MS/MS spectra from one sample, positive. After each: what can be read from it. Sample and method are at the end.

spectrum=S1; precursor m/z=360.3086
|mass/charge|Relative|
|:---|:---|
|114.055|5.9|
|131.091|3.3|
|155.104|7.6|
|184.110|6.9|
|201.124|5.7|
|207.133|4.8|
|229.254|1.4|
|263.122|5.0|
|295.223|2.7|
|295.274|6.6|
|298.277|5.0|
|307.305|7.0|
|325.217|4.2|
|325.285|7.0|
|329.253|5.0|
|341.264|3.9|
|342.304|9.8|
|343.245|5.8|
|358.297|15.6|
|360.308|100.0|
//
Ion formula probably C20H42NO4+. A better scan would help confirm this. Eluted at 5.2 min.

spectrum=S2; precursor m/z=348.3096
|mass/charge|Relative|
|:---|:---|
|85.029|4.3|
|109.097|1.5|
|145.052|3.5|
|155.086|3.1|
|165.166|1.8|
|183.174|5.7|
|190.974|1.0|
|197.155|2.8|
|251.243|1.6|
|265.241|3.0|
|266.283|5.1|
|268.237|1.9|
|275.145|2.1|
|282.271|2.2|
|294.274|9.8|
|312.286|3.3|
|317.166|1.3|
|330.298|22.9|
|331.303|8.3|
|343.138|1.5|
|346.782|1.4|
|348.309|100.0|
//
Losses from the precursor: H2O to 330.298. Fragments: 330.298 C19H40NO3+, 266.283 C18H36N+, 183.174 C12H23O+. Ion formula probably C19H42NO4+. Eluted at 5.2 min.
Candidates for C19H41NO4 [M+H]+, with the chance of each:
- 5-(tetradecylamino)pentane-1,2,3,4-tetrol, CCCCCCCCCCCCCCNCC(O)C(O)C(O)CO, p=0.13
- other, p=0.87

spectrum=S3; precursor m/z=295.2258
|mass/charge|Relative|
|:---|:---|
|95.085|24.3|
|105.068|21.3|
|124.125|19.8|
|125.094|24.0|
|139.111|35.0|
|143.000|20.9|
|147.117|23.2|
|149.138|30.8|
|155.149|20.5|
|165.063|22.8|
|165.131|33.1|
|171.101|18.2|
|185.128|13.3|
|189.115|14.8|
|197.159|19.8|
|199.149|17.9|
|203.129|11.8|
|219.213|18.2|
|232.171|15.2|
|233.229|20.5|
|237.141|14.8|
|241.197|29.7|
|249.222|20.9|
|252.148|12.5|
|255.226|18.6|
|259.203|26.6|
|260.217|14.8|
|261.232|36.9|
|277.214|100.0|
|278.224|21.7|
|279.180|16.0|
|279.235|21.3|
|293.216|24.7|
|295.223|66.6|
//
Losses from the precursor: H2O to 277.214, 2 H2O to 259.203, CH2O2 to 249.222. Composition C18H31O3+; not identified further. Eluted at 5.3 min.

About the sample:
Source: Homo sapiens
Acquired on: maXis
Preparation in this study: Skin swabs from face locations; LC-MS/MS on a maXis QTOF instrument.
Time: day 14, 4 hours after use
Material: facial skin swab
Treatment: Colgate facial cleanser
Project: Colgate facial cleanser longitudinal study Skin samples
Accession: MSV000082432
